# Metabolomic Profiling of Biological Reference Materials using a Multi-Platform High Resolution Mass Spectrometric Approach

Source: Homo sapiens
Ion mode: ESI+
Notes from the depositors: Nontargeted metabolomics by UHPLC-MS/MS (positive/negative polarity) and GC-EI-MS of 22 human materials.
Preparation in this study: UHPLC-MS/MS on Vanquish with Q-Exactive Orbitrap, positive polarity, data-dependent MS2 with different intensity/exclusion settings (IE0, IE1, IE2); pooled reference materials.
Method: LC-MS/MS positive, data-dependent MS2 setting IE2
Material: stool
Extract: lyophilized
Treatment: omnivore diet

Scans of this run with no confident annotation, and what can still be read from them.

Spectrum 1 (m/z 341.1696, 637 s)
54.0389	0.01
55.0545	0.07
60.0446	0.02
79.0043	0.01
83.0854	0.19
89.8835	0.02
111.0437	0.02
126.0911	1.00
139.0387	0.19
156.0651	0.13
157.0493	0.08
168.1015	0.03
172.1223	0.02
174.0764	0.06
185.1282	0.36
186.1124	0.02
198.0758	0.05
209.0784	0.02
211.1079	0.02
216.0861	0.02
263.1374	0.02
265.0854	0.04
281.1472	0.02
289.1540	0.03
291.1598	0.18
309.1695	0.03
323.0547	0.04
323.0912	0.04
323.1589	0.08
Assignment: Tentative composition C16H25N2O6+. Estimated probability 0.81.
Fragment ions: 323.1589: C16H23N2O5+; 198.0758: C9H12NO4+; 185.1282: C9H17N2O2+; 174.0764: C7H12NO4+; 157.0493: C7H9O4+; 156.0651: C7H10NO3+; 139.0387: C7H7O3+; 126.0911: C7H12NO+; 83.0854: C6H11+; 55.0545: C4H7+

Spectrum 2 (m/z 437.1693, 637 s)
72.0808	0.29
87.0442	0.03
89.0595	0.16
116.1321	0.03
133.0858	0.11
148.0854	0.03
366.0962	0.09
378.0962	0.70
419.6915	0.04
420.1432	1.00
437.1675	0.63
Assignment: Tentative composition C24H25N2O6+. Estimated probability 0.82.
Fragment ions: 437.1675: precursor; 420.1432: C24H22NO6+; 378.0962: C21H16NO6+; 366.0962: C20H16NO6+; 72.0808: C4H10N+

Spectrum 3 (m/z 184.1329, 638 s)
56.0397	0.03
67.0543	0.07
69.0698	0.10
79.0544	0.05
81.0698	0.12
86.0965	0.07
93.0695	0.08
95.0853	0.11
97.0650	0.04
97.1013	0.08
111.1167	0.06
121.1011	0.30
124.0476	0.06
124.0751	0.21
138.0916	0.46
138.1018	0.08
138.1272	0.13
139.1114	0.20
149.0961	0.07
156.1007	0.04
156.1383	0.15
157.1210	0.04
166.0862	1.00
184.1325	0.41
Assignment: The ion is C10H18NO2+. Estimated probability 0.99.
Fragment ions: 184.1325: precursor; 156.1383: C9H18NO+; 156.1007: C8H14NO2+; 149.0961: C10H13O+; 139.1114: C9H15O+; 138.1272: C9H16N+; 138.0916: C8H12NO+; 124.0751: C7H10NO+; 121.1011: C9H13+; 111.1167: C8H15+; 97.1013: C7H13+; 97.0650: C6H9O+; 95.0853: C7H11+; 93.0695: C7H9+; 86.0965: C5H12N+; 81.0698: C6H9+; 79.0544: C6H7+; 69.0698: C5H9+; 67.0543: C5H7+
Possible structures (probability): 10-amino-10-oxodecanoic acid, NC(=O)CCCCCCCCC(=O)O as [M+H-H2O]+ (0.09); azacycloundecane-2,11-dione, O=C1CCCCCCCCC(=O)N1 as [M+H]+ (0.04); 10-methylazecane-2,3-dione, CC1CCCCCCC(=O)C(=O)N1 as [M+H]+ (0.03); none of these (0.84)

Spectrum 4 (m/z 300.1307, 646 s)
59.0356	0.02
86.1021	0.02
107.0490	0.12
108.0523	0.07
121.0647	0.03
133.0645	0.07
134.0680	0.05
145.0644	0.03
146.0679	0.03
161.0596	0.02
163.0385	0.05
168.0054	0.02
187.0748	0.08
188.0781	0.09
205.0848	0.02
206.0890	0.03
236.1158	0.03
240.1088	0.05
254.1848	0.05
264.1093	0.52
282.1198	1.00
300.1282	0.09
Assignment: The ion is C18H19O4+. What was isolated is the M+1 isotope of that ion.

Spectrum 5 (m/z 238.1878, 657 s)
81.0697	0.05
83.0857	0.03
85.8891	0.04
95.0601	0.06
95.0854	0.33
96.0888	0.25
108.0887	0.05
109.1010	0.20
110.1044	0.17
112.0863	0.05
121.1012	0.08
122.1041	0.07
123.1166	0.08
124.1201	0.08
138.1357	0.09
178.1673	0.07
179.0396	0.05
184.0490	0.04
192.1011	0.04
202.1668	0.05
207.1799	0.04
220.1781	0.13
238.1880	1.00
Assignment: The ion is C15H25O2+. What was isolated is the M+1 isotope of that ion.

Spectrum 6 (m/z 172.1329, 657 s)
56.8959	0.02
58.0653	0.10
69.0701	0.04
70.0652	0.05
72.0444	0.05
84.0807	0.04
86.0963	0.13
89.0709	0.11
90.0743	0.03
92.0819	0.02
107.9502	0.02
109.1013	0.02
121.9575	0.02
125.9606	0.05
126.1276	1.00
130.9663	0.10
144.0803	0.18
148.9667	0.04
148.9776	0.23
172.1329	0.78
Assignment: Tentative composition C9H18NO2+. Another ion of the same compound would help confirm this. Estimated probability 0.83.
Fragment ions: 172.1329: precursor; 69.0701: C5H9+

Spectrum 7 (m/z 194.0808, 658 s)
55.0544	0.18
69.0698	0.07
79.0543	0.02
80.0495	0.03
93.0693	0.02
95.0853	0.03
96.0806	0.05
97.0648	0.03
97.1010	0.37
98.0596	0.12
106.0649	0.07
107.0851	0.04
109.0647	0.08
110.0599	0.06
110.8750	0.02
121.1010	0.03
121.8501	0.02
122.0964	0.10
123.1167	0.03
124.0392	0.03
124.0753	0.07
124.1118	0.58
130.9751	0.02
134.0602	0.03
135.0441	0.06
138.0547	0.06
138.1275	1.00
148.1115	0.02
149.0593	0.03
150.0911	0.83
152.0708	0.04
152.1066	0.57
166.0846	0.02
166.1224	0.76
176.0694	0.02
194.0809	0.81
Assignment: C10H12NO3+; most likely C10H11NO3 as [M+H]+. No structure assigned.

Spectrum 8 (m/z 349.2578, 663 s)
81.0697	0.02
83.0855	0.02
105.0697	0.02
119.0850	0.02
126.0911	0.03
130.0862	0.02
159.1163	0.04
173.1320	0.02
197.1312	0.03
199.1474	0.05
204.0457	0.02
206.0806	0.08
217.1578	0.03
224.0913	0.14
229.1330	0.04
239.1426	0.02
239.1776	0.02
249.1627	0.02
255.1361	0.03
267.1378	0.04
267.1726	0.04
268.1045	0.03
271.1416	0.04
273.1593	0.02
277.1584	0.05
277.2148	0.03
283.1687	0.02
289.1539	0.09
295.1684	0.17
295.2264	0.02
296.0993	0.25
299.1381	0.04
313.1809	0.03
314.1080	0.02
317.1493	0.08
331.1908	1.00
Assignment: Tentative composition C18H37O6+. The call may need more than this one scan. Much of the strong signal is not assigned to this ion.
